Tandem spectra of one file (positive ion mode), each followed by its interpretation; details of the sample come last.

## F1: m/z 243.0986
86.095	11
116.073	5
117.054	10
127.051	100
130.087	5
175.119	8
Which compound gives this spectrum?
Likely formula C10H14N2O5 ([M+H]+, ion C10H15N2O5+). A better scan would help confirm this. Elutes at 1.6 min.
Peaks:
  m/z 86.095 C5H12N+
  m/z 117.054 C5H9O3+
  m/z 127.051 C5H7N2O2+
Ranked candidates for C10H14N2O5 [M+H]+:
  Thymidine, Cc1cn(C2CC(O)C(CO)O2)c(=O)[nH]c1=O, p=0.06
  5-Methyl-3-deoxyuridine, Cc1cn(C2OC(CO)CC2O)c(=O)[nH]c1=O, p=0.05
  Cc1cn2c(nc1=O)OCC(O)C(CO)OC2, p=0.03
  something else, p=0.86

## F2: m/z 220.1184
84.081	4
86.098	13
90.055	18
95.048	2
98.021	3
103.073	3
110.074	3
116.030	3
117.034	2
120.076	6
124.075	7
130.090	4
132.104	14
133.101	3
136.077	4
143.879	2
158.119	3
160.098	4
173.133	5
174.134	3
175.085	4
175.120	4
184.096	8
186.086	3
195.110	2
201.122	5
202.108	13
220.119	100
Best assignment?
[M+H]+ of C9H17NO5; best candidate, uncertain: pantothenic acid, CC(C)(CO)C(O)C(=O)NCCC(=O)O. Elutes at 1.6 min.

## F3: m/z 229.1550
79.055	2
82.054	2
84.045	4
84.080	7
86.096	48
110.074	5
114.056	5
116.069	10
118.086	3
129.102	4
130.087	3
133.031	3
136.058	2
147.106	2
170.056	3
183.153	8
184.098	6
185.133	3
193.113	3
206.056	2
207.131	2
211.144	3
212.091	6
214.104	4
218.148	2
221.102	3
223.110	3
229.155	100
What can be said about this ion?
Likely formula C11H20N2O3 ([M+H]+, ion C11H21N2O3+). Elutes at 1.6 min.
Peaks:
  m/z 79.055 C6H7+
  m/z 84.045 C4H6NO+
  m/z 84.080 C5H10N+
  m/z 86.096 C5H12N+
  m/z 118.086 C5H12NO2+
  m/z 129.102 C6H13N2O+
  m/z 130.087 C6H12NO2+ (C5H9NO lost)
  m/z 211.144 C11H19N2O2+ (H2O lost)
  m/z 229.155 C11H21N2O3+ (precursor)

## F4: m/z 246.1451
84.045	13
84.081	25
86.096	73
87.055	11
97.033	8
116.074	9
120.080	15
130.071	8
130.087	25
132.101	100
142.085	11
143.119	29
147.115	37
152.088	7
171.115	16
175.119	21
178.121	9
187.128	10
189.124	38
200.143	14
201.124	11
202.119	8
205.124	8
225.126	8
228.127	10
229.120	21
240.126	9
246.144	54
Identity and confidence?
Likely formula C10H19N3O4 ([M+H]+, ion C10H20N3O4+). Elutes at 1.6 min.
Peaks:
  m/z 84.045 C4H6NO+
  m/z 84.081 C5H10N+
  m/z 86.096 C5H12N+
  m/z 87.055 C3H7N2O+
  m/z 120.080 C8H10N+
  m/z 130.087 C6H12NO2+
  m/z 132.101 C6H14NO2+
  m/z 143.119 C7H15N2O+
  m/z 189.124 C8H17N2O3+ (C2H3NO lost)
  m/z 201.124 C9H17N2O3+ (CH3NO lost)
  m/z 202.119 C8H16N3O3+ (C2H4O lost)
  m/z 246.144 C10H20N3O4+ (precursor)
Ranked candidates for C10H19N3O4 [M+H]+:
  Gly-Gly-Ile, CCC(C)C(NC(=O)CNC(=O)CN)C(=O)O, p=0.16
  Gly-Gly-Leu, CC(C)CC(NC(=O)CNC(=O)CN)C(=O)O, p=0.08
  something else, p=0.76

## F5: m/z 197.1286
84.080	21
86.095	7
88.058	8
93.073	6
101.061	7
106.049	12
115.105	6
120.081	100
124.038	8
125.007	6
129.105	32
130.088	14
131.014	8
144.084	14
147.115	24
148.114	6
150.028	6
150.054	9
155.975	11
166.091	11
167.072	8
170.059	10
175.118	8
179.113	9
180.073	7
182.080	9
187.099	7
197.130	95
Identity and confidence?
By mass alone: 120.081 C8H10N+, 84.080 C5H10N+. Commonly read as 120.081 (phenylalanine immonium), 84.080 (lysine or pipecolate immonium), though other structures fit. Elutes at 1.6 min.

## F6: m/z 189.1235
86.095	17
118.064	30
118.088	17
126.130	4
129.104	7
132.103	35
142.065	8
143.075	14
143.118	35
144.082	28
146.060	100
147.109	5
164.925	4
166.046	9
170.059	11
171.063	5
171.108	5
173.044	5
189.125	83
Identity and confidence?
The ion is C8H17N2O3+. A better scan would help confirm this. Elutes at 1.6 min.

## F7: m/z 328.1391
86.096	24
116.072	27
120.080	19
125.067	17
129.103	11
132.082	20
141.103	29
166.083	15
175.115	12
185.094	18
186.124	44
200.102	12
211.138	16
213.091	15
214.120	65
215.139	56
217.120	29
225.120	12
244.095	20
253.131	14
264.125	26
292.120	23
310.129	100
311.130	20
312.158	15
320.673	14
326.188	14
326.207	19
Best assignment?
The ion is C15H22NO7+. A better scan would help confirm this. Elutes at 1.7 min.

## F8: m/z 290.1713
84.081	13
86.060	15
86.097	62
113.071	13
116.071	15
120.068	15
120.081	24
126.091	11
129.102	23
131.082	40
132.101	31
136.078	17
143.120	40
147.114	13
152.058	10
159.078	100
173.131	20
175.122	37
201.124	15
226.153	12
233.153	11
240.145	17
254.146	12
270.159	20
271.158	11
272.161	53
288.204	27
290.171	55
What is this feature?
Tentative composition C12H24N3O5+. Elutes at 1.7 min.
Peaks:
  m/z 84.081 C5H10N+
  m/z 86.060 C4H8NO+
  m/z 86.097 C5H12N+
  m/z 113.071 C5H9N2O+
  m/z 116.071 C5H10NO2+
  m/z 120.068 C7H8N2+•
  m/z 120.081 C8H10N+
  m/z 126.091 C7H12NO+
  m/z 129.102 C6H13N2O+
  m/z 131.082 C5H11N2O2+
  m/z 132.101 C6H14NO2+
  m/z 152.058 C7H8N2O2+•
  m/z 159.078 C9H9N3+•
  m/z 175.122 C11H15N2+
  m/z 272.161 C12H22N3O4+ (H2O lost)
  m/z 290.171 C12H24N3O5+ (precursor)

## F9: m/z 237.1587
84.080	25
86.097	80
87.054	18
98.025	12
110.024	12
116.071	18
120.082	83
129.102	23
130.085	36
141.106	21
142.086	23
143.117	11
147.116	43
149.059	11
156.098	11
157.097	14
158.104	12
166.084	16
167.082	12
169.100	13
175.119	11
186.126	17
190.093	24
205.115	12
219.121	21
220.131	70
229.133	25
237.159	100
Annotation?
The ion is C13H21N2O2+. A better scan would help confirm this. Elutes at 1.7 min.

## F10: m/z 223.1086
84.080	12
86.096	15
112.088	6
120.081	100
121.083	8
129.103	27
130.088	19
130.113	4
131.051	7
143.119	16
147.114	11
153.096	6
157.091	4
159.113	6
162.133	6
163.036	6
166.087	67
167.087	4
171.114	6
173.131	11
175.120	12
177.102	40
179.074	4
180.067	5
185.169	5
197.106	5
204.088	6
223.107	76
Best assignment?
The ion is C11H15N2O3+. A better scan would help confirm this. Elutes at 1.7 min.

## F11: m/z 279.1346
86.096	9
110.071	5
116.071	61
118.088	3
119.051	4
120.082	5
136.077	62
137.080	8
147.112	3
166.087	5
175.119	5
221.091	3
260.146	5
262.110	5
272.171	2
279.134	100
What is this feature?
The ion is C14H19N2O4+. A better scan would help confirm this. Elutes at 1.7 min.
Peaks:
  m/z 86.096 C5H12N+
  m/z 116.071 C5H10NO2+
  m/z 147.112 C6H15N2O2+
  m/z 166.087 C9H12NO2+
  m/z 221.091 C11H13N2O3+ (C3H6O lost)
  m/z 279.134 C14H19N2O4+ (precursor)

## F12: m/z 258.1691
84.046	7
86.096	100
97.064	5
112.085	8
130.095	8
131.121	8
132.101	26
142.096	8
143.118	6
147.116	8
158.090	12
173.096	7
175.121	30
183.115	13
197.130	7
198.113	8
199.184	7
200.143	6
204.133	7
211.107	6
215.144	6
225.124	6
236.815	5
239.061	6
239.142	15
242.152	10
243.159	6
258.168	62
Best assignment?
Formula candidates: C13H24NO4+, score 0.09. By mass alone: 97.064 C6H9O+, 86.096 C5H12N+. Commonly read as 86.096 (leucine or isoleucine immonium), though other structures fit. Elutes at 1.7 min.

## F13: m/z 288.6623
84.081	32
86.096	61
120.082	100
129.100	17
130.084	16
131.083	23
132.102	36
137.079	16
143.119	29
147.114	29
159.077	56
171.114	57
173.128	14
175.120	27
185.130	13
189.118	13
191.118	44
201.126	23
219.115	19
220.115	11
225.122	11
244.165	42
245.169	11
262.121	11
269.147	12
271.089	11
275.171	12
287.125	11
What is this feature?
By mass alone: 86.096 C5H12N+, 84.081 C5H10N+. Commonly read as 86.096 (leucine or isoleucine immonium), 84.081 (lysine or pipecolate immonium), though other structures fit. Elutes at 1.8 min.

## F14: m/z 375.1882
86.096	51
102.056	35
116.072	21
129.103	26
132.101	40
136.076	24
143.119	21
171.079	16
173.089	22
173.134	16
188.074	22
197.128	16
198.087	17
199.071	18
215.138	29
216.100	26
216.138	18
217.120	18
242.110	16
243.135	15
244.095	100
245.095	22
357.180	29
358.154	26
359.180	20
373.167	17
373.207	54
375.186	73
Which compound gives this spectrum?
Likely formula C15H26N4O7 ([M+H]+, ion C15H27N4O7+). A better scan would help confirm this. Elutes at 1.8 min.
Peaks:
  m/z 86.096 C5H12N+
  m/z 102.056 C4H8NO2+
  m/z 129.103 C6H13N2O+
  m/z 132.101 C6H14NO2+
  m/z 136.076 C8H10NO+
  m/z 171.079 C10H9N3+•
  m/z 197.128 C10H17N2O2+
  m/z 198.087 C8H12N3O3+
  m/z 199.071 C8H11N2O4+
  m/z 215.138 C10H19N2O3+
  m/z 216.138 C14H18NO+
  m/z 217.120 C12H15N3O+•
  m/z 243.135 C14H17N3O+•
  m/z 244.095 C12H12N4O2+•
  m/z 375.186 C15H27N4O7+ (precursor)

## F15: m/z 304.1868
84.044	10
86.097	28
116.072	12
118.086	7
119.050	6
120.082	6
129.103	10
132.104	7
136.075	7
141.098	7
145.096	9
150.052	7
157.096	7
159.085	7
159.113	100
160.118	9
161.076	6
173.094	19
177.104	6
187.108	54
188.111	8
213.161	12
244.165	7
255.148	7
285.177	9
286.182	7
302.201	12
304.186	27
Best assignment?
Likely formula C13H25N3O5 ([M+H]+, ion C13H26N3O5+). A better scan would help confirm this. Elutes at 1.8 min.
Peaks:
  m/z 84.044 C4H6NO+
  m/z 86.097 C5H12N+
  m/z 118.086 C5H12NO2+
  m/z 119.050 C8H7O+
  m/z 136.075 C8H10NO+
  m/z 145.096 C6H13N2O2+
  m/z 159.113 C7H15N2O2+
  m/z 173.094 C10H11N3+•
  m/z 187.108 C8H15N2O3+
  m/z 244.165 C11H22N3O3+ (C2H4O2 lost)
  m/z 304.186 C13H26N3O5+ (precursor)

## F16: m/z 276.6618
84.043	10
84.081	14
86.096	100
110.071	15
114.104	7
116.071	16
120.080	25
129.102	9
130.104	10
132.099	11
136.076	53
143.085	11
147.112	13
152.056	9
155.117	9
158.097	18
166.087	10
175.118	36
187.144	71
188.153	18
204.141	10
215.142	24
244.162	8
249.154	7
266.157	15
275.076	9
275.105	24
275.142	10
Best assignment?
Not annotated. Elutes at 1.8 min.

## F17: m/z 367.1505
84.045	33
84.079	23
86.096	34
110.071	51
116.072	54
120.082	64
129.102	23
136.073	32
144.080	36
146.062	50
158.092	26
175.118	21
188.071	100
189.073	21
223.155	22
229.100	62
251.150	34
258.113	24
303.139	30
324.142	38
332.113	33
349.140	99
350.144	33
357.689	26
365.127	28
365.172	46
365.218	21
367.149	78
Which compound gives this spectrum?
Tentative composition C17H23N2O7+. A better scan would help confirm this. Elutes at 1.8 min.

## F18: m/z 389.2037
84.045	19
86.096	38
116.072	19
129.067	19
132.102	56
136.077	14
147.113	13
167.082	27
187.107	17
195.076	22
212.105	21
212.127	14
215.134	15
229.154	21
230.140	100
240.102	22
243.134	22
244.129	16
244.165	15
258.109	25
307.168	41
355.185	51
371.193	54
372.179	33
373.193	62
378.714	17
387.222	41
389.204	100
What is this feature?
The ion is C16H29N4O7+. A better scan would help confirm this. Elutes at 1.8 min.

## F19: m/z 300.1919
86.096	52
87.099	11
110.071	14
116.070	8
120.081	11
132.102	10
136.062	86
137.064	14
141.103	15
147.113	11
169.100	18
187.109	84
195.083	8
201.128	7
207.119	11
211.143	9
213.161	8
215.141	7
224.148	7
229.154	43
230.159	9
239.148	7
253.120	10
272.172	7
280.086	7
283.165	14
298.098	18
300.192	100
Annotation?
Likely formula C14H25N3O4 ([M+H]+, ion C14H26N3O4+). Class: Carboxylic acids and derivatives. Elutes at 1.8 min.
Peaks:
  m/z 86.096 C5H12N+
  m/z 110.071 C5H8N3+
  m/z 116.070 C5H10NO2+
  m/z 120.081 C8H10N+
  m/z 132.102 C6H14NO2+
  m/z 136.062 C7H8N2O+•
  m/z 141.103 C7H13N2O+
  m/z 147.113 C6H15N2O2+
  m/z 229.154 C11H21N2O3+ (C3H5NO lost)
  m/z 283.165 C14H23N2O4+ (NH3 lost)
  m/z 300.192 C14H26N3O4+ (precursor)
Ranked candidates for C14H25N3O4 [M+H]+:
  Leu-Pro-Ala, CC(C)CC(N)C(=O)N1CCCC1C(=O)NC(C)C(=O)O, p=0.15
  Ile-Pro-Ala, CCC(C)C(N)C(=O)N1CCCC1C(=O)NC(C)C(=O)O, p=0.11
  CC(C)CC1NC(=O)C(CCCN)NC(=O)C(C)OC1=O (in silico), p=0.03
  something else, p=0.71

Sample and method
Organism or sample type: Mus musculus
Instrument: maXis
Preparation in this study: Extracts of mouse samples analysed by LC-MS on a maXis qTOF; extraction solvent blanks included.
Sample: model: STAM; genotype: Cd8a knockout
Study: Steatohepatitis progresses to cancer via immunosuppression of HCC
